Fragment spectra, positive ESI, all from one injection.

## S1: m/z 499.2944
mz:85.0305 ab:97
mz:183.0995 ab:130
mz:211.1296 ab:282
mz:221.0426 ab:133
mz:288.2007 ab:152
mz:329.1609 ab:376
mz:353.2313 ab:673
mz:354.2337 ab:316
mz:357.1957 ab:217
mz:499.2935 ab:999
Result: Tentatively CCCCCCCC(CC(=O)O)OC(=O)CC(CCCCC)OC1OC(C)C(O)C(O)C1O or a related isomer (C24H44O9, [M+Na]+). This scan alone may not settle the call. (p = 0.51). Retention 289 s.
Annotated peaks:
m/z 211.1296 C10H20NaO3+
m/z 499.2935 precursor
Ranked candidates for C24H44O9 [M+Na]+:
CCCCCCCC(CC(=O)O)OC(=O)CC(CCCCC)OC1OC(C)C(O)C(O)C1O 0.22
other 0.78

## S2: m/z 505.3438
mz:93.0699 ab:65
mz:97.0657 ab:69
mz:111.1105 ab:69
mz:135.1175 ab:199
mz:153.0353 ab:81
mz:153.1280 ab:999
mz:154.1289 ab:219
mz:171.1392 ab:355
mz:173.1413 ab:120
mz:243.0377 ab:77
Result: Tentatively Rha-C10-C10, CCCCCCCC(CC(=O)O)OC(=O)CC(CCCCCCC)OC1OC(C)C(O)C(O)C1O or a related isomer (C26H48O9, [M+H]+). This scan alone may not settle the call. (p = 0.52). Retention 293 s.
Annotated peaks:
m/z 93.0699 C7H9+
m/z 97.0657 C6H9O+
m/z 135.1175 C10H15+
m/z 153.1280 C10H17O+
m/z 171.1392 C10H19O2+
Ranked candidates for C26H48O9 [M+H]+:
Rha-C10-C10, CCCCCCCC(CC(=O)O)OC(=O)CC(CCCCCCC)OC1OC(C)C(O)C(O)C1O 0.30
CCCCCCCCCCCC(CC(=O)O)OC(=O)CC(CCC)OC1OC(C)C(O)C(O)C1O 0.05
other 0.65

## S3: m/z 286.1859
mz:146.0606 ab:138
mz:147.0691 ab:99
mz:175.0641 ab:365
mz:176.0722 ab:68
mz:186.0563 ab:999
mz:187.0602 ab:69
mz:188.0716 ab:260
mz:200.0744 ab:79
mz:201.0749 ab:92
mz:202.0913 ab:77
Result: Probably not a sample metabolite as such: calcium adduct ion, CaC15H29NNa+. (p = 0.79). Retention 309 s.

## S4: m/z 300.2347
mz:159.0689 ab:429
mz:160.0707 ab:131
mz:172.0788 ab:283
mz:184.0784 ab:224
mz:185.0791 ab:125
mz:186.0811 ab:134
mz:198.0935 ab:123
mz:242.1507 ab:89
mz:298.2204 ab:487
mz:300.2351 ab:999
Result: Best ion formula, uncertain: C20H30NO+. This scan alone may not settle the call. Retention 310 s.

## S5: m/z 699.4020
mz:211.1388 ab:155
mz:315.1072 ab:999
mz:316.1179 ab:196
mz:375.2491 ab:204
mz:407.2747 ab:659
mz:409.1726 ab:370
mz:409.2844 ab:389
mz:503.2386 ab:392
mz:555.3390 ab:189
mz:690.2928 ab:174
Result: Tentatively CCCCCCC=CCC(CC(=O)O)OC(=O)CC(CCCCCCC)OC1OC(C)C(O)C(O)C1OC1OC(C)C(O)C(O)C1O or a related isomer (C34H60O13, [M+Na]+). This scan alone may not settle the call. (p = 0.50). Retention 314 s.
Annotated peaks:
m/z 555.3390 C26H51O12+

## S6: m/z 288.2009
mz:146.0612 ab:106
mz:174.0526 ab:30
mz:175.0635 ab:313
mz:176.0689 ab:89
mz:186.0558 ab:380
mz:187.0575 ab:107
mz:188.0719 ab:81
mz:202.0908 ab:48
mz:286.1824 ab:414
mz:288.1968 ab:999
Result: Probably not a sample metabolite as such: calcium adduct ion, CaC17H30N+. (p = 0.56). Retention 315 s.

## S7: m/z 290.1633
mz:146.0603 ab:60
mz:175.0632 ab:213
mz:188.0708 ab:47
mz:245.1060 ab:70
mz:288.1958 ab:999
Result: Best ion formula, uncertain: C14H20N5O2+. Much of the strong signal is not assigned to this ion. Retention 317 s.

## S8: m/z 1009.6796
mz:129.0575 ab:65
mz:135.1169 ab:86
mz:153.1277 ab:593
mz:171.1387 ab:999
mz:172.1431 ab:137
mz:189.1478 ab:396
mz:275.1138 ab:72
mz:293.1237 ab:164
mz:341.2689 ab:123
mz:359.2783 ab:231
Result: Tentatively Rha-C10-C10, CCCCCCCC(CC(=O)O)OC(=O)CC(CCCCCCC)OC1OC(C)C(O)C(O)C1O or a related isomer (C26H48O9, [2M+H]+). Another ion of the same compound would help confirm this. (p = 0.58). Retention 320 s.
Annotated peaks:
m/z 135.1169 C10H15+
m/z 153.1277 C10H17O+
m/z 171.1387 C10H19O2+
m/z 189.1478 C10H21O3+
m/z 275.1138 C12H19O7+
m/z 293.1237 C12H21O8+
m/z 341.2689 C20H37O4+
m/z 359.2783 C20H39O5+

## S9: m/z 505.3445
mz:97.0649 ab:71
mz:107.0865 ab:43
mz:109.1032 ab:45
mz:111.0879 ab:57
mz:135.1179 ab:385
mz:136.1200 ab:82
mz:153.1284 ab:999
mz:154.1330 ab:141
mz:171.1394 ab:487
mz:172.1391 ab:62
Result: [M+H]+ of C26H48O9; probably Rha-C10-C10, CCCCCCCC(CC(=O)O)OC(=O)CC(CCCCCCC)OC1OC(C)C(O)C(O)C1O or a near isomer. (p = 0.79). Retention 320 s.
Annotated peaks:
m/z 97.0649 C6H9O+
m/z 107.0865 C8H11+
m/z 135.1179 C10H15+
m/z 153.1284 C10H17O+
m/z 171.1394 C10H19O2+
Ranked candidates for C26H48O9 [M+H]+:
Rha-C10-C10, CCCCCCCC(CC(=O)O)OC(=O)CC(CCCCCCC)OC1OC(C)C(O)C(O)C1O 0.79
other 0.21

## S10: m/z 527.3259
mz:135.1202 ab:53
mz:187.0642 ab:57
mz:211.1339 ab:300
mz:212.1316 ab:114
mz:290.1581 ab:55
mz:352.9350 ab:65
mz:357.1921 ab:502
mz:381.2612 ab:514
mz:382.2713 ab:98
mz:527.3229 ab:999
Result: Tentatively Rha-C10-C10, CCCCCCCC(CC(=O)O)OC(=O)CC(CCCCCCC)OC1OC(C)C(O)C(O)C1O or a related isomer (C26H48O9, [M+Na]+). This scan alone may not settle the call. (p = 0.59). Retention 322 s.
Annotated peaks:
m/z 211.1339 C12H19O3+
m/z 381.2612 C20H38NaO5+
m/z 527.3229 precursor
Ranked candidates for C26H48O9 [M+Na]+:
Rha-C10-C10, CCCCCCCC(CC(=O)O)OC(=O)CC(CCCCCCC)OC1OC(C)C(O)C(O)C1O 0.59
CCCCCCCCC(OC(=O)CC(CCCCCCC)OC1OC(C)C(O)C(O)C1O)C(=O)O 0.03
other 0.38

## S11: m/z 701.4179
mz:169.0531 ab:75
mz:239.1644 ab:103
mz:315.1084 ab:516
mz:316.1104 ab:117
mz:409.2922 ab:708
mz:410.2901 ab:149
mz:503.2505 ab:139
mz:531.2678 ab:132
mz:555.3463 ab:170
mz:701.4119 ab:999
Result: C34H62NaO13+; most likely C34H62O13 as [M+Na]+. No structure assigned. This scan alone may not settle the call. (p = 0.90). Retention 324 s.
Annotated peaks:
m/z 555.3463 C28H52NaO9+
m/z 701.4119 precursor
Ranked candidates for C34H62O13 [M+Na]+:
CCCCCCCCCC(CC(=O)O)OC(=O)CC(CCCCCCC)OC1OC(C)C(O)C(O)C1OC1OC(C)C(O)C(O)C1O 0.28
other 0.72

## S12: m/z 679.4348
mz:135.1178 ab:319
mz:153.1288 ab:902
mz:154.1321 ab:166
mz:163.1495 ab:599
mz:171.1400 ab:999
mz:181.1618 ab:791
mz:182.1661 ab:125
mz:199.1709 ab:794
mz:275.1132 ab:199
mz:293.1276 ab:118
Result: Ion formula C34H63O13+; adduct and structure open. (p = 0.99). Retention 324 s.
Annotated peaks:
m/z 135.1178 C10H15+
m/z 153.1288 C10H17O+
m/z 163.1495 C12H19+
m/z 199.1709 C12H23O2+
m/z 275.1132 C12H19O7+

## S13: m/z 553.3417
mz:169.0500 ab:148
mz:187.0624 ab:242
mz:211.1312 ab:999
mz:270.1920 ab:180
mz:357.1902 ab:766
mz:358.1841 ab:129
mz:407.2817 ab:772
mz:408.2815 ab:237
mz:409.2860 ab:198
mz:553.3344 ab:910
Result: C28H50NaO9+; most likely C28H50O9 as [M+Na]+. No structure assigned. This scan alone may not settle the call. (p = 0.85). Retention 330 s.
Annotated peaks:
m/z 169.0500 C8H9O4+
m/z 407.2817 C24H39O5+
m/z 553.3344 precursor
Ranked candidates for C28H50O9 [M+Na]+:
CCCCCCC=CCC(CC(=O)OC(CCCCCCC)CC(=O)O)OC1OC(C)C(O)C(O)C1O 0.16
CCCCCCCC=CC(CC(=O)O)OC(=O)CC(CCCCCCC)OC1OC(C)C(O)C(O)C1O (in silico) 0.05
other 0.79

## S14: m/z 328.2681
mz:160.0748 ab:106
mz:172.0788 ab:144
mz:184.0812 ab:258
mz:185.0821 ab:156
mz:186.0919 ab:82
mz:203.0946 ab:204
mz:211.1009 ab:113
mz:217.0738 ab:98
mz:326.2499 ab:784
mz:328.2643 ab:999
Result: Best ion formula, uncertain: C22H34NO+. This scan alone may not settle the call. Retention 334 s.

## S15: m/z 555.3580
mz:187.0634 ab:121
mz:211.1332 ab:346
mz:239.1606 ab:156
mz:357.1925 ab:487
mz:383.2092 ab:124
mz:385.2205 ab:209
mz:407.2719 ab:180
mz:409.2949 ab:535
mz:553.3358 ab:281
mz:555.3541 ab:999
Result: Best ion formula, uncertain: C28H52NaO9+. This scan alone may not settle the call. (p = 0.67). Retention 340 s.
Annotated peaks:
m/z 211.1332 C12H19O3+
m/z 239.1606 C12H24NaO3+
m/z 407.2719 C22H40NaO5+
m/z 555.3541 precursor
Ranked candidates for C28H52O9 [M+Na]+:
CCCCCCCCCC(CC(=O)O)OC(=O)CC(CCCCCCC)OC1OC(C)C(O)C(O)C1O 0.26
CCCCCCCCCC(CC(=O)OC(CCCCCCC)CC(=O)O)OC1OC(C)C(O)C(O)C1O 0.09
other 0.65

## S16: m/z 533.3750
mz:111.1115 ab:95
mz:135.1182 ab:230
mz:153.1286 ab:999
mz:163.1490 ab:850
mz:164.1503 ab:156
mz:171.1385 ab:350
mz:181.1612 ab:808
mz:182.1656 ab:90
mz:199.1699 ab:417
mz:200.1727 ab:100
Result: Tentatively CCCCCCCCCC(CC(=O)OC(CCCCCCC)CC(=O)O)OC1OC(C)C(O)C(O)C1O or a related isomer (C28H52O9, [M+H]+). (p = 0.52). Retention 349 s.
Annotated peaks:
m/z 135.1182 C10H15+
m/z 153.1286 C10H17O+
m/z 163.1490 C12H19+
m/z 171.1385 C10H19O2+
m/z 199.1699 C12H23O2+
Ranked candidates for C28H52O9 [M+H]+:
CCCCCCCCCC(CC(=O)OC(CCCCCCC)CC(=O)O)OC1OC(C)C(O)C(O)C1O 0.26
CCCCCCCCCC(CC(=O)O)OC(=O)CC(CCCCCCC)OC1OC(C)C(O)C(O)C1O 0.18
other 0.56

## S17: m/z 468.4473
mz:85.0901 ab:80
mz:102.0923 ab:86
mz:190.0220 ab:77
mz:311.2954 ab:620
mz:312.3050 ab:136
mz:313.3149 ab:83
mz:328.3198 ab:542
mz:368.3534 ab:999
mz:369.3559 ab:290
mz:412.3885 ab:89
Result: Best ion formula, uncertain: C29H58NO3+. This scan alone may not settle the call. (p = 0.77). Retention 355 s.
Annotated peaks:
m/z 102.0923 C5H12NO+
m/z 311.2954 C20H39O2+
m/z 328.3198 C20H42NO2+
m/z 368.3534 C23H46NO2+
Ranked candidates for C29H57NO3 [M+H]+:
CCCCCCCCCCCCCCCCCC(=O)OCCN1C(C)(C)CC(O)CC1(C)C 0.49
other 0.51

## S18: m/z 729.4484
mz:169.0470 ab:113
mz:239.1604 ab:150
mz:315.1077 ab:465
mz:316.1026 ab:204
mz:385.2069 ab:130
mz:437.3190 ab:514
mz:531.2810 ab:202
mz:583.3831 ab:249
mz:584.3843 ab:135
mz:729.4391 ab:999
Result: C36H66NaO13+; most likely C36H66O13 as [M+Na]+. No structure assigned. This scan alone may not settle the call. (p = 0.78). Retention 355 s.
Annotated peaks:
m/z 169.0470 C6H10NaO4+
m/z 239.1604 C12H24NaO3+
m/z 385.2069 C16H33O10+
m/z 437.3190 C24H46NaO5+
m/z 729.4391 precursor
Ranked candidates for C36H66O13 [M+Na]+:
CCCCCCCCCCCC(CC(=O)OC(CCCCCCC)CC(=O)O)OC1OC(C)C(O)C(O)C1OC1OC(C)C(O)C(O)C1O (in silico) 0.14
other 0.86

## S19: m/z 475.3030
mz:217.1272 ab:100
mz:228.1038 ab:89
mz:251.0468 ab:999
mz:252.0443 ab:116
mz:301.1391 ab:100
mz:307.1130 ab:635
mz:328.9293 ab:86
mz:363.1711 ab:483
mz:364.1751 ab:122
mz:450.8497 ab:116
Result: C28H44O4P+; most likely C28H43O4P as [M+H]+. No structure assigned. This scan alone may not settle the call. (p = 0.82). Retention 359 s.
Annotated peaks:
m/z 363.1711 C20H28O4P+
Ranked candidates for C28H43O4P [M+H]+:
bis(2,4-ditert-butylphenyl) hydrogen phosphate, CC(C)(C)c1ccc(OP(=O)(O)Oc2ccc(C(C)(C)C)cc2C(C)(C)C)c(C(C)(C)C)c1 0.47
other 0.53

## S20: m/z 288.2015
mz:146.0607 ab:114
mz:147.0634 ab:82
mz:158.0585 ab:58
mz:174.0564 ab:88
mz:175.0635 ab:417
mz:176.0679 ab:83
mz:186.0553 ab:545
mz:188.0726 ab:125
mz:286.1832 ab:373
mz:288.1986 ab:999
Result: Probably not a sample metabolite as such: calcium adduct ion, CaC17H30N+. (p = 0.56). Retention 361 s.

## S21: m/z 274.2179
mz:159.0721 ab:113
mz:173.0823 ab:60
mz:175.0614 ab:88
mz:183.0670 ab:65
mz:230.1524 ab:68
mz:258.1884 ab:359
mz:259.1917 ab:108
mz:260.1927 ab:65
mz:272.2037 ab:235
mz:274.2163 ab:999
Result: Ion formula C18H28NO+; adduct and structure open. This scan alone may not settle the call. Retention 368 s.

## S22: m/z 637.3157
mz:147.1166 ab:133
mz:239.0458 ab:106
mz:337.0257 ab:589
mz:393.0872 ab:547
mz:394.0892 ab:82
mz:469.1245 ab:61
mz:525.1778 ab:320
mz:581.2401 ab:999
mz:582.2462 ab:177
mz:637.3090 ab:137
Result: Best ion formula, uncertain: C33H51O8P2+. (p = 0.58). Retention 377 s.
Annotated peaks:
m/z 147.1166 C11H15+
m/z 393.0872 C15H23O8P2+
m/z 525.1778 C25H35O8P2+
m/z 581.2401 C29H43O8P2+ (C4H8 lost)
m/z 637.3090 precursor
Ranked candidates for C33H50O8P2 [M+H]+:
CC(C)(C)c1ccc(OP2(=O)OCC3(CO2)COP(=O)(Oc2ccc(C(C)(C)C)cc2C(C)(C)C)OC3)c(C(C)(C)C)c1 0.47
other 0.53

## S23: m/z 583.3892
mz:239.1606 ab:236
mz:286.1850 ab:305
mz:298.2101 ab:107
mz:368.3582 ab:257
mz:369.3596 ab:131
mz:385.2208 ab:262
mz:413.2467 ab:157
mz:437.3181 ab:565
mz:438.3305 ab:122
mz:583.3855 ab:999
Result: Best ion formula, uncertain: C30H56NaO9+. This scan alone may not settle the call. Retention 384 s.

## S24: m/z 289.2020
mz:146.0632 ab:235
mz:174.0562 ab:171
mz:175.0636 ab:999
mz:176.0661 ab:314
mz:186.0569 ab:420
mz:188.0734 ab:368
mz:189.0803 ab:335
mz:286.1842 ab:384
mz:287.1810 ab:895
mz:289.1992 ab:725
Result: Best ion formula, uncertain: C18H26NO2+. What was isolated is the M+1 isotope of that ion. Retention 395 s.

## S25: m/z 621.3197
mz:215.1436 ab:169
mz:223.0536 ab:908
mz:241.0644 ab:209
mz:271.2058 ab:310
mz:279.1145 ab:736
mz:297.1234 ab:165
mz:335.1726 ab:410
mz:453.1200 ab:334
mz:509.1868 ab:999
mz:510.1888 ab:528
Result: Best ion formula, uncertain: C33H51O7P2+. (p = 0.72). Retention 428 s.
Annotated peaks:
m/z 215.1436 C15H19O+
m/z 271.2058 C19H27O+
m/z 297.1234 C15H22O4P+
m/z 453.1200 C21H27O7P2+
m/z 509.1868 C25H35O7P2+
Ranked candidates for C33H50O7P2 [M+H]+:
CC(C)(C)c1ccc(OP2OCC3(CO2)COP(=O)(Oc2ccc(C(C)(C)C)cc2C(C)(C)C)OC3)c(C(C)(C)C)c1 0.28
other 0.72

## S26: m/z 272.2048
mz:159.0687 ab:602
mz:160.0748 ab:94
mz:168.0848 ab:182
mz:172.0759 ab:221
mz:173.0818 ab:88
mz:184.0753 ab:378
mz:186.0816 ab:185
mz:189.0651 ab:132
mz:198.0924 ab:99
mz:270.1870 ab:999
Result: Probably not a sample metabolite as such: calcium adduct ion, CaC14H32O2+. (p = 0.51). Retention 432 s.

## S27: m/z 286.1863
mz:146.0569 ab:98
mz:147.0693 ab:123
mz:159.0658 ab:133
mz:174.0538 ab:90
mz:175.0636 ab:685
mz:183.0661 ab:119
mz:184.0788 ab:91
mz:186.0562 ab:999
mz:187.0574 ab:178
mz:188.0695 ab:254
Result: Probably not a sample metabolite as such: calcium adduct ion, CaC17H28N+. (p = 0.73). Retention 436 s.

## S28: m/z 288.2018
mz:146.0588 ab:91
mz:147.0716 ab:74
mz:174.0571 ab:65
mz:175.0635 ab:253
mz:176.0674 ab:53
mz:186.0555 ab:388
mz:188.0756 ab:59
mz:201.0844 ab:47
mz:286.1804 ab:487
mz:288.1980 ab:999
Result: Probably not a sample metabolite as such: calcium adduct ion, CaC17H30N+. (p = 0.56). Retention 442 s.

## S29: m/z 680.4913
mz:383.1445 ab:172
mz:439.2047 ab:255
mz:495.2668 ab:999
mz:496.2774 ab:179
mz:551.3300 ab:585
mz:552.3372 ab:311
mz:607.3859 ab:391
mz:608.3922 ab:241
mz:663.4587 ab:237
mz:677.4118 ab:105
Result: Best ion formula, uncertain: C42H67NO4P+. (p = 0.86). Retention 452 s.
Annotated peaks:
m/z 383.1445 C22H24O4P+
m/z 439.2047 C26H32O4P+
m/z 495.2668 C30H40O4P+
m/z 551.3300 C34H48O4P+
m/z 607.3859 C38H56O4P+ (C4H11N lost)
m/z 608.3922 C37H55NO4P+ (C5H12 lost)
m/z 663.4587 C42H64O4P+ (NH3 lost)

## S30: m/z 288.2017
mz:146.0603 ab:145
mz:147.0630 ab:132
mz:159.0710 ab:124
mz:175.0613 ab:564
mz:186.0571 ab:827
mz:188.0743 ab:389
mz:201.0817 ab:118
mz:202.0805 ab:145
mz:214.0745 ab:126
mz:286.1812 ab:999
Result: Probably not a sample metabolite as such: magnesium adduct ion, MgC14H29N2ONa+. (p = 0.58). Retention 473 s.

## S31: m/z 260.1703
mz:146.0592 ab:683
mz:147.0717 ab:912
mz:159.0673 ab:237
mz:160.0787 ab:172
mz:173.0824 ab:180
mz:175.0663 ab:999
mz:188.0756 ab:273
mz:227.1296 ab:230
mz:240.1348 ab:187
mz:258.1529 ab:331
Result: Probably not a sample metabolite as such: calcium adduct ion, CaC15H26N+. This scan alone may not settle the call. (p = 0.71). Retention 483 s.

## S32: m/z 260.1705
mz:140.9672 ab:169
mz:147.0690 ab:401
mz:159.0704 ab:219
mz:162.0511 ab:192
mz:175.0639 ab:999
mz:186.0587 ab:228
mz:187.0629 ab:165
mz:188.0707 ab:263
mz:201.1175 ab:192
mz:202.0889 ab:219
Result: Probably not a sample metabolite as such: calcium adduct ion, CaC15H26N+. This scan alone may not settle the call. (p = 0.69). Retention 504 s.

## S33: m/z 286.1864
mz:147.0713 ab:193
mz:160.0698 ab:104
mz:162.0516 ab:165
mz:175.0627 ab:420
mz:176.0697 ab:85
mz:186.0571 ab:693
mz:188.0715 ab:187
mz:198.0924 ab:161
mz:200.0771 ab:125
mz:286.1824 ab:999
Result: Probably not a sample metabolite as such: calcium adduct ion, CaC17H28N+. This scan alone may not settle the call. (p = 0.68). Retention 510 s.

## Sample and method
Sample origin: Pseudomonas aeruginosa
Acquired on: microTOF LC
Preparation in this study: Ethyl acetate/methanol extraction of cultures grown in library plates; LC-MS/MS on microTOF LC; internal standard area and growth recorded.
Extract: ethyl acetate/methanol
Strain: PA14
Genotype: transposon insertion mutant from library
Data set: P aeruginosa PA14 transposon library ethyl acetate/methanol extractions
